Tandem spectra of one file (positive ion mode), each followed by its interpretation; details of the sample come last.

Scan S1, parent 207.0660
- 91.0559 0.27
- 105.0710 0.10 = C8H9+
- 115.0550 0.21 = C9H7+ (C2H4O4 lost)
- 119.0516 0.38
- 123.0477 0.10
- 133.0677 0.08
- 137.0614 0.30 = C8H9O2+ (C3H2O2 lost)
- 143.0513 0.08
- 147.0454 1.00 = C9H7O2+ (C2H4O2 lost)
- 148.0453 0.08
- 161.0605 0.12 = C10H9O2+ (CH2O2 lost)
- 165.0544 0.20
- 177.0554 0.16 = C10H9O3+ (CH2O lost)
- 207.0670 0.31 = C11H11O4+ (precursor)
ID: Ion formula C11H11O4+; adduct and structure open. A better scan would help confirm this. Estimated probability 0.97. RT 3.7 min.

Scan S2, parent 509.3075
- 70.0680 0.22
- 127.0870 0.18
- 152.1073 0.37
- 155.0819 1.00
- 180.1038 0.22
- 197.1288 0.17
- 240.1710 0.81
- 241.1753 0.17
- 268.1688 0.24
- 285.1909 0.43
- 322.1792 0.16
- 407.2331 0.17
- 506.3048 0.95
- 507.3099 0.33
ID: No confident formula. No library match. RT 4.1 min.

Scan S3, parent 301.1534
- 103.0555 0.07 = C8H7+
- 105.0701 0.11 = C8H9+
- 123.0552 0.14 = C6H7N2O+
- 124.0635 0.17 = C6H8N2O+•
- 132.0853 0.06
- 137.0708 0.14 = C7H9N2O+
- 137.1115 0.09
- 152.0944 0.07
- 153.1030 1.00 = C8H13N2O+
- 227.1535 0.07
- 255.1512 0.09 = C16H19N2O+ (CH2O2 lost)
- 257.1649 0.19 = C16H21N2O+ (CO2 lost)
- 283.1437 0.08
- 301.1560 0.30 = C17H21N2O3+ (precursor)
ID: Tentative composition C17H21N2O3+. Estimated probability 0.66. RT 5.4 min.

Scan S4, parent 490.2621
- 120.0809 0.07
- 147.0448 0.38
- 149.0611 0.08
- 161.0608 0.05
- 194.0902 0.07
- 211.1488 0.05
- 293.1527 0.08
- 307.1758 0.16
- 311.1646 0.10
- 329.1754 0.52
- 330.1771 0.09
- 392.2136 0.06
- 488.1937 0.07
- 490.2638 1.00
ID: By mass alone: 120.0809 C8H10N+. No confident formula. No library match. RT 4.5 min.

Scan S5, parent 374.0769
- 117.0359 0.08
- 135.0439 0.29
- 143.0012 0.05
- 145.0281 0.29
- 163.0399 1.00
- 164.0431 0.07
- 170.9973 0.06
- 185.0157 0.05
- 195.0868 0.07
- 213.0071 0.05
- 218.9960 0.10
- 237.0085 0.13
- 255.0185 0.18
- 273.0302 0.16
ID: No confident formula. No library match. RT 2.3 min.

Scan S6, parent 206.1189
- 106.0668 0.14
- 107.0730 0.31 = C7H9N+•
- 108.0771 0.09
- 120.0815 0.14 = C8H10N+ (C4H6O2 lost)
- 133.0536 0.11 = C8H7NO+•
- 134.0606 0.55 = C8H8NO+ (C4H8O lost)
- 146.0907 0.10
- 148.0761 1.00 = C9H10NO+ (C3H6O lost)
- 149.0831 0.18
- 160.0734 0.09
- 162.0891 0.13
- 204.0643 0.10
- 204.1053 0.12
- 206.1178 0.62 = C12H16NO2+ (precursor)
ID: Tentative composition C12H16NO2+. The call may need more than this one scan. Estimated probability 0.62. RT 0.8 min.

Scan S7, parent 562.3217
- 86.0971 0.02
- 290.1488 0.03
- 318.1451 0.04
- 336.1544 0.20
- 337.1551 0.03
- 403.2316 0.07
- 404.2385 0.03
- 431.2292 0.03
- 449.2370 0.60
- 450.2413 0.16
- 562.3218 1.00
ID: Ion C26H45N5NaO7+, likely [M+Na]+ of C26H45N5O7; structure open. RT 4.7 min.

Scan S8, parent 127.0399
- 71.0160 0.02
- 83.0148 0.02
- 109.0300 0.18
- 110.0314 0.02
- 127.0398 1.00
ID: Ion formula C6H7O3+; adduct and structure open. A better scan would help confirm this. RT 0.8 min.

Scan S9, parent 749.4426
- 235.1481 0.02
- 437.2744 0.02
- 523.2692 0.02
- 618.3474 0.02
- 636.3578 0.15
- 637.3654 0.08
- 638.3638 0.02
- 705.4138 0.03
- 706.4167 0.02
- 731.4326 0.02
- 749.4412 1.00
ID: Mass differences fit H2O to 731.4326. Tentative formulas, best first: C47H56F3N4O+ 0.81; C43H61N2O9+ 0.16. If right, neutral C47H55F3N4O, [M+H]+. Assuming C47H56F3N4O+: fragments: 731.4326 C47H54F3N4+, 705.4138 C45H52F3N4+, 636.3578 C41H45F3N3+, 235.1481 C18H19+. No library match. RT 6.1 min.

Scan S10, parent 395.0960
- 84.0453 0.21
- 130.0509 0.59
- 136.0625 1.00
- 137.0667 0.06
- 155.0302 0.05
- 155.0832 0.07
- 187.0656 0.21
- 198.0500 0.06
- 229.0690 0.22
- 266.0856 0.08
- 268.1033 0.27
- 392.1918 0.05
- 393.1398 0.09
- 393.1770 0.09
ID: By mass alone: 130.0509 C5H8NO3+, 84.0453 C4H6NO+. No confident formula. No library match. RT 0.3 min.

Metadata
Source given for the study: food metagenome
Mass spectrometer: maXis
Preparation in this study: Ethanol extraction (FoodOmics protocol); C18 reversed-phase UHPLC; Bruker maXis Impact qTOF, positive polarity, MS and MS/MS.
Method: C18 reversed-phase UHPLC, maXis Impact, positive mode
Extract: ethanol
Material: coffee
Dataset: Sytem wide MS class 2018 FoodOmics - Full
